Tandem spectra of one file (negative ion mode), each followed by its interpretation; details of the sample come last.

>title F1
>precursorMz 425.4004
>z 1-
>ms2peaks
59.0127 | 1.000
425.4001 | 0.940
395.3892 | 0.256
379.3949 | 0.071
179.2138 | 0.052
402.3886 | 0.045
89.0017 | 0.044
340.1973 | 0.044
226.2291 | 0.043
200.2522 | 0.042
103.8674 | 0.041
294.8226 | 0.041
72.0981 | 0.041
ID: Composition C27H53O3-; not identified further. Elutes at 1125 s. Energy setting: 30.

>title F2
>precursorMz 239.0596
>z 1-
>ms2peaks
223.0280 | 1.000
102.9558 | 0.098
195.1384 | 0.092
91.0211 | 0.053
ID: Formula candidates: C8H15O6S- (43% of fragment height); C11H12ClN2O2- (43% of fragment height). Top candidate: [M-H]- of C8H16O6S. Elutes at 1121 s. Energy setting: 30.

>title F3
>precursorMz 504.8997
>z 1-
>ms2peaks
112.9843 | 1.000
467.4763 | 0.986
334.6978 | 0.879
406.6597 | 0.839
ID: Reads as inorganic or metal-containing ion. Confidence 0.65. Elutes at 1117 s. Energy setting: 30.

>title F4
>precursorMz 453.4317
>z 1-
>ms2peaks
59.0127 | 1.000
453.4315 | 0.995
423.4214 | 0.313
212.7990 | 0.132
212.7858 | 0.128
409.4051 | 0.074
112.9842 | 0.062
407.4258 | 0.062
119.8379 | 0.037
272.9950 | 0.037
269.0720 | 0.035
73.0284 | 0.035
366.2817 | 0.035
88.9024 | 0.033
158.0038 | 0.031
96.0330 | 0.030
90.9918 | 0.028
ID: Composition C29H57O3-; not identified further. Elutes at 1120 s. Energy setting: 30.

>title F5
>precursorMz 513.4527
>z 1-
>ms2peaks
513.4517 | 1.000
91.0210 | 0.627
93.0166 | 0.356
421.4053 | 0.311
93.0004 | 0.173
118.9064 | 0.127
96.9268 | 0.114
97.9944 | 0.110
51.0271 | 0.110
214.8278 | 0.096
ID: Best ion formula, uncertain: C31H61O5-. This ion alone may not settle the call. Much of the strong signal is not assigned to this ion. Elutes at 1119 s. Energy setting: 30.

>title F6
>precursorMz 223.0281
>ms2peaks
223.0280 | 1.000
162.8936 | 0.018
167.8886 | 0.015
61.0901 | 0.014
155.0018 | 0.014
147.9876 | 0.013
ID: Reads as inorganic or metal-containing ion. Confidence 0.65. Elutes at 1118 s. Energy setting: 30.

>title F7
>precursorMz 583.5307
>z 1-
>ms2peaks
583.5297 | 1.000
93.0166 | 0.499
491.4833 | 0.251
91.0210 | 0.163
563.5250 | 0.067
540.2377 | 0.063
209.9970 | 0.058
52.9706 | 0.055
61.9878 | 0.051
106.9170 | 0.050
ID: Best ion formula, uncertain: C36H71O5-. This ion alone may not settle the call. The spectrum may be mixed. Elutes at 1118 s. Energy setting: 30.

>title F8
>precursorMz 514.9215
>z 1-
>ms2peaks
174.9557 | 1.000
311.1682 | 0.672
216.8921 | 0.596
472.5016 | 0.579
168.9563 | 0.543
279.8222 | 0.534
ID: Reads as inorganic or metal-containing ion. Confidence 0.65. Elutes at 1120 s. Energy setting: 30.

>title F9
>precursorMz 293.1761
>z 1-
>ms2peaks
236.1051 | 1.000 [C13H16O4-•]
221.1544 | 0.815 [C14H21O2-]
220.1465 | 0.220 [C14H20O2-•]
293.1786 | 0.205 [C17H25O4- precursor]
274.8809 | 0.156
193.1591 | 0.135 [C13H21O-]
71.0127 | 0.047
275.8812 | 0.045
285.0603 | 0.045
225.0074 | 0.044
192.1142 | 0.042
147.1820 | 0.034
57.9562 | 0.031
ID: Tentatively CC(C)(C)C1=CC(O)(CCC(=O)O)C=C(C(C)(C)C)C1=O or a related isomer (C17H26O4, [M-H]-). Confidence 0.51. Elutes at 1128 s. Energy setting: 30.
Possible structures for C17H26O4 [M-H]- (probability): CC(C)(C)C1=CC(O)(CCC(=O)O)C=C(C(C)(C)C)C1=O 34%; 2-(3,5-ditert-butyl-4-hydroxyphenoxy)propanoic acid, CC(Oc1cc(C(C)(C)C)c(O)c(C(C)(C)C)c1)C(=O)O 10%; something else 56%

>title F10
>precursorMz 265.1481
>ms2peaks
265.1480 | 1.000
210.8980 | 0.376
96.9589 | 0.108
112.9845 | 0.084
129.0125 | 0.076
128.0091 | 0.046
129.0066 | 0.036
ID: Composition C12H25O4S-; not identified further. A better scan would help confirm this. Elutes at 1119 s. Energy setting: 30.

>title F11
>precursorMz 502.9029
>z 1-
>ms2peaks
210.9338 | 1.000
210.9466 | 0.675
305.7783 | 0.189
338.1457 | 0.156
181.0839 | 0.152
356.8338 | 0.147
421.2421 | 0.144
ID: Reads as inorganic or metal-containing ion. Confidence 0.65. Elutes at 1128 s. Energy setting: 30.

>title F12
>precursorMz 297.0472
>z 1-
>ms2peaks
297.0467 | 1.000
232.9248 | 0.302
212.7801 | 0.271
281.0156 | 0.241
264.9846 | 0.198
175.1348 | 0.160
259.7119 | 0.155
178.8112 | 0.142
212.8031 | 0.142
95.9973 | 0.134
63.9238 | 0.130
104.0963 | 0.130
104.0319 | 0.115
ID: Reads as inorganic or metal-containing ion. Confidence 0.65. The spectrum may be mixed. Elutes at 1130 s. Energy setting: 30.

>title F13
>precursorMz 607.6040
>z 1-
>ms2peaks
59.0127 | 1.000 [C2H3O2-]
607.6037 | 0.677 [C40H79O3- precursor]
577.5934 | 0.347 [C39H77O2-]
563.5771 | 0.224 [C38H75O2-]
61.9873 | 0.111
91.0209 | 0.101
403.1391 | 0.094
231.1861 | 0.092
244.8273 | 0.090
372.4012 | 0.089
56.9750 | 0.083
146.8690 | 0.079
ID: Best ion formula, uncertain: C40H79O3-. Confidence 0.81. Elutes at 1116 s. Energy setting: 30.

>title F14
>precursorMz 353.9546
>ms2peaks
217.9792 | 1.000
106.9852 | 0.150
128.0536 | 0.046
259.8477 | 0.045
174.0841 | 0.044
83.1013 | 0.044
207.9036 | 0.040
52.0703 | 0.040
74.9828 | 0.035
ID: Reads as inorganic or metal-containing ion. Confidence 0.65. Elutes at 1129 s. Energy setting: 30.

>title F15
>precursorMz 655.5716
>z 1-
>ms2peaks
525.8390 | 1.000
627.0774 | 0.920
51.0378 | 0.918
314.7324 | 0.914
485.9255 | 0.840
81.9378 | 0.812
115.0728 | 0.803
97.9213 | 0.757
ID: Reads as inorganic or metal-containing ion. Confidence 0.65. The spectrum may be mixed. Elutes at 1130 s. Energy setting: 30.

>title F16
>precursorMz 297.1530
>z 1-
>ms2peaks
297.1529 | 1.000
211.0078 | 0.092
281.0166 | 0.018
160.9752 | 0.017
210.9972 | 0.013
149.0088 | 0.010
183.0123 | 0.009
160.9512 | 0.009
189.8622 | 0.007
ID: Best ion formula, uncertain: C16H25O3S-. The call may need more than this one scan. Elutes at 1120 s. Energy setting: 30.

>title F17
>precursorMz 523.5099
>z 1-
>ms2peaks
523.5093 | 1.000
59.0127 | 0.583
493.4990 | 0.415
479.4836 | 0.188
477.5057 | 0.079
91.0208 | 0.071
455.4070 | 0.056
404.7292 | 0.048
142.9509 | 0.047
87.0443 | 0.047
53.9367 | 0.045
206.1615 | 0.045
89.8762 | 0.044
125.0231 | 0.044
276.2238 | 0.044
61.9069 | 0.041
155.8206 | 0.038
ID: Composition C34H67O3-; not identified further. Elutes at 1121 s. Energy setting: 30.

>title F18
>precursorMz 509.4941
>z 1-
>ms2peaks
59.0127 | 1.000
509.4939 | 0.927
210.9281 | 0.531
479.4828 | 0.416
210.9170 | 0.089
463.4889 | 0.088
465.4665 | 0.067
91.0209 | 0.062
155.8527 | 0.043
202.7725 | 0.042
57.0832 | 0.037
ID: Best ion formula, uncertain: C33H65O3-. Elutes at 1117 s. Energy setting: 30.

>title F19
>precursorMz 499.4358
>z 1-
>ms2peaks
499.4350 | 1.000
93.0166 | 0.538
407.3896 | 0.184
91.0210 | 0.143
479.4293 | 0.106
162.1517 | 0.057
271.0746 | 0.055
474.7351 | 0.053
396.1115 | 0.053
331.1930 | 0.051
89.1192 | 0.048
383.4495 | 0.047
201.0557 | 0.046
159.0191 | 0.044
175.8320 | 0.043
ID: Best ion formula, uncertain: C30H59O5-. This ion alone may not settle the call. Elutes at 1130 s. Energy setting: 30.

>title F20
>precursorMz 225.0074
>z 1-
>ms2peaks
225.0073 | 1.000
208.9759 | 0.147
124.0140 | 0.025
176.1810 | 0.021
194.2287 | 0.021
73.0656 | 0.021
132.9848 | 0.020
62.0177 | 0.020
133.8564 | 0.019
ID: Formula candidates: C9H6ClN2O3- (38% of fragment height). Elutes at 1125 s. Energy setting: 30.

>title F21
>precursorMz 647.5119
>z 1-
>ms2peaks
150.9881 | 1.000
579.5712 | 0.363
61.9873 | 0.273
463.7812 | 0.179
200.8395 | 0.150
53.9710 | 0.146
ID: Reads as inorganic or metal-containing ion. Confidence 0.65. Elutes at 1124 s. Energy setting: 30.

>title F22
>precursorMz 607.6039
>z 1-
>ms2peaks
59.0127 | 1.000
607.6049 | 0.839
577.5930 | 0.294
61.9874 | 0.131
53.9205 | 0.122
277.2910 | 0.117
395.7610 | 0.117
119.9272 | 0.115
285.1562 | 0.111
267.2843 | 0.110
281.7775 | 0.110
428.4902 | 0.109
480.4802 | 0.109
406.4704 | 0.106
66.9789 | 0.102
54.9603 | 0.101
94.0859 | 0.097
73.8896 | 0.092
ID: Best ion formula, uncertain: C40H79O3-. A better scan would help confirm this. Elutes at 1127 s. Energy setting: 30.

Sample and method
Acquired on: Thermo Q Exactive HF-X Orbitrap
Method: reversed phase C30, polarity switching
Run type: pooled QC
Sample metadata: material: Blood (plasma); sec fraction: QC Pool; sample source: Plasma VLDL Fraction
Data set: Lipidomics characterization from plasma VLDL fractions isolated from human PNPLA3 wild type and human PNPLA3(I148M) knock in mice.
